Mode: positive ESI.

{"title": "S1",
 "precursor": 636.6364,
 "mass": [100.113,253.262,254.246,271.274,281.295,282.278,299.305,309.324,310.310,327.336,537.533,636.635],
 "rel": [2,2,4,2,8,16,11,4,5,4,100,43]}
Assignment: Ranked ion formulas (unconfirmed): C40H82N3O2+ 0.10. Retention time: 7.2 min.

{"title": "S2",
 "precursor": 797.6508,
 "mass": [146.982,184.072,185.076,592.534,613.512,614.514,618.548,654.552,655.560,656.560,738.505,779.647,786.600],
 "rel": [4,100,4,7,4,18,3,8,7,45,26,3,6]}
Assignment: Likely the lipid SM 41:3;O2 (C46H89N2O6P, [M+H]+). Retention time: 7.2 min.
Fragment ions: 184.072 = C5H15NO4P+

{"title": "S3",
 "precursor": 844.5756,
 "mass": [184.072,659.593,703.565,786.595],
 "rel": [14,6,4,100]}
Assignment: Tentative composition C49H83NO8P+. A better scan would help confirm this. Retention time: 7.2 min.
Fragment ions: 184.072 = C5H15NO4P+

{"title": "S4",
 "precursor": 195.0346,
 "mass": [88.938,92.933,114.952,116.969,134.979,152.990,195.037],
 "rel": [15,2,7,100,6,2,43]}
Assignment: Reads as inorganic or metal-containing ion. Retention time: 7.2 min.

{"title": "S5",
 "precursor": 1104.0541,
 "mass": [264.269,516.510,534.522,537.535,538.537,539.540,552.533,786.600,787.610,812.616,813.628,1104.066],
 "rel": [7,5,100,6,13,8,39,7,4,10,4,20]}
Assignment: Tentative composition C70H139N2O6+. Much of the strong signal is not assigned to this ion. Retention time: 7.3 min.

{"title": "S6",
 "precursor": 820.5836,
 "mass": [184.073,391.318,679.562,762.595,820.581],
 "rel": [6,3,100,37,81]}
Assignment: Tentative composition C47H83NO8P+. Retention time: 7.3 min.
Fragment ions: 184.073 = C5H15NO4P+ | 820.581 = C47H83NO8P+ (precursor)

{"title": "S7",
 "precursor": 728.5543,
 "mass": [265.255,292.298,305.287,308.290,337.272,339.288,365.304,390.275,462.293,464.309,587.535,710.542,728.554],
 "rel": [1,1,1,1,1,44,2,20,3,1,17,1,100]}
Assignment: Tentatively the lipid PE O-36:3 (C41H78NO7P, [M+H]+). Retention time: 7.3 min.
Fragment ions: 339.288 = C21H39O3+ | 365.304 = C23H41O3+ | 390.275 = C20H41NO4P+ | 728.554 = C41H79NO7P+ (precursor)

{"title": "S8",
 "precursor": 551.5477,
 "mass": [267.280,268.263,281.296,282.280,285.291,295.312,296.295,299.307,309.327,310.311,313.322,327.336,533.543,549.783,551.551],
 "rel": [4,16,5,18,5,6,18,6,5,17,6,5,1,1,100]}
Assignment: [M+H]+ of C35H70N2O2; a weak lead is N-[2-(hexadecanoylamino)ethyl]heptadecanamide, CCCCCCCCCCCCCCCCC(=O)NCCNC(=O)CCCCCCCCCCCCCCC or something close to it. Retention time: 7.4 min.
Fragment ions: 267.280 = C17H35N2+ | 268.263 = C17H34NO+ | 281.296 = C18H37N2+ | 282.280 = C18H36NO+ | 285.291 = C17H37N2O+ | 295.312 = C19H39N2+ | 296.295 = C19H38NO+ | 299.307 = C18H39N2O+ | 309.327 = C20H41N2+ | 310.311 = C20H40NO+ | 313.322 = C19H41N2O+ | 327.336 = C20H43N2O+ | 533.543 = C35H69N2O+ | 551.551 = C35H71N2O2+ (precursor)
Candidates for C35H70N2O2 [M+H]+, with the chance of each: N-[2-(hexadecanoylamino)ethyl]heptadecanamide, CCCCCCCCCCCCCCCCC(=O)NCCNC(=O)CCCCCCCCCCCCCCC, p=0.57 | N-[3-(hexadecanoylamino)propyl]hexadecanamide, CCCCCCCCCCCCCCCC(=O)NCCCNC(=O)CCCCCCCCCCCCCCC, p=0.08 | none of these, p=0.35

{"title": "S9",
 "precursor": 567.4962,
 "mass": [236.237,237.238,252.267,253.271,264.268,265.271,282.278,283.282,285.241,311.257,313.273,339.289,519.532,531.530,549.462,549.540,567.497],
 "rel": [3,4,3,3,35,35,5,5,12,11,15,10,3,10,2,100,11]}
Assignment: The ion is C35H67O5+. Much of the strong signal is not assigned to this ion. Retention time: 7.5 min.

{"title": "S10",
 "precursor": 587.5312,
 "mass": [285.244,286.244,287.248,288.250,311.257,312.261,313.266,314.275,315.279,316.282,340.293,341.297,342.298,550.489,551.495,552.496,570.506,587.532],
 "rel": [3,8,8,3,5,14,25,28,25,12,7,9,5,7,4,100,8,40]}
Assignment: Neutral losses: H2O + NH3 to 552.496. Ranked ion formulas (unconfirmed): C34H71N2O5+ 0.70. If right, neutral C34H67NO5, [M+NH4]+. Under C34H71N2O5+: main product ions: 570.506 C34H68NO5+, 552.496 C34H66NO4+, 342.298 C20H40NO3+, 315.279 C21H35N2+, 313.266 C21H33N2+, 311.257 C19H35O3+, 287.248 C19H31N2+. Retention time: 7.5 min.

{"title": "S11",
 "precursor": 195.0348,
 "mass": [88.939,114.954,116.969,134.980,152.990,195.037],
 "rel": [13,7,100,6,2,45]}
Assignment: Reads as inorganic or metal-containing ion. Retention time: 7.6 min.

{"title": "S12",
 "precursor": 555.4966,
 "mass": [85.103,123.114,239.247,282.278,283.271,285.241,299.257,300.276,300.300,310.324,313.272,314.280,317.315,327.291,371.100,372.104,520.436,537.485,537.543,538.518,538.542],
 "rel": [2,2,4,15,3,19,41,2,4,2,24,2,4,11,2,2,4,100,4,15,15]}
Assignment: Tentative composition C34H67O5+. Retention time: 7.6 min.
Fragment ions: 285.241 = C17H33O3+ | 299.257 = C18H35O3+ | 313.272 = C19H37O3+ | 327.291 = C20H39O3+ | 537.485 = C34H65O4+

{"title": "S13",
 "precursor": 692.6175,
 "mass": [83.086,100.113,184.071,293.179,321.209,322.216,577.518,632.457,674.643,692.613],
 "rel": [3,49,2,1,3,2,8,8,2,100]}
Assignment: Fragments with one fitting formula: 100.113 C6H14N+, 83.086 C6H11+. Retention time: 7.6 min.

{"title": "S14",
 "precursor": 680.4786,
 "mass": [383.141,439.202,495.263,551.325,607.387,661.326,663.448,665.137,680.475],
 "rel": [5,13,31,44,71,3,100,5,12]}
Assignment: The ion is C42H67NO4P+. Class: Organic phosphoric acids and derivatives. Retention time: 7.7 min.
Fragment ions: 383.141 = C22H24O4P+ | 439.202 = C26H32O4P+ | 495.263 = C30H40O4P+ | 551.325 = C34H48O4P+ | 607.387 = C38H56O4P+ | 680.475 = C42H67NO4P+ (precursor)

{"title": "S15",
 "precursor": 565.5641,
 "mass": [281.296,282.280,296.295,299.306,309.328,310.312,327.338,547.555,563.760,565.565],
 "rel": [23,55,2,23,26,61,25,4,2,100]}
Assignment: [M+H]+ of C36H72N2O2; probably N-[2-(hexadecanoylamino)ethyl]octadecanamide, CCCCCCCCCCCCCCCCCC(=O)NCCNC(=O)CCCCCCCCCCCCCCC or a near isomer. Retention time: 7.7 min.
Fragment ions: 281.296 = C18H37N2+ | 282.280 = C18H36NO+ | 299.306 = C18H39N2O+ | 309.328 = C20H41N2+ | 310.312 = C20H40NO+ | 327.338 = C20H43N2O+ | 547.555 = C36H71N2O+ | 565.565 = C36H73N2O2+ (precursor)
Candidates for C36H72N2O2 [M+H]+, with the chance of each: N-[2-(hexadecanoylamino)ethyl]octadecanamide, CCCCCCCCCCCCCCCCCC(=O)NCCNC(=O)CCCCCCCCCCCCCCC, p=0.73 | none of these, p=0.27

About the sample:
Source: Homo sapiens
Strain: HepG2
Method: positive mode QTOF
Material: cultured liver cells
Title: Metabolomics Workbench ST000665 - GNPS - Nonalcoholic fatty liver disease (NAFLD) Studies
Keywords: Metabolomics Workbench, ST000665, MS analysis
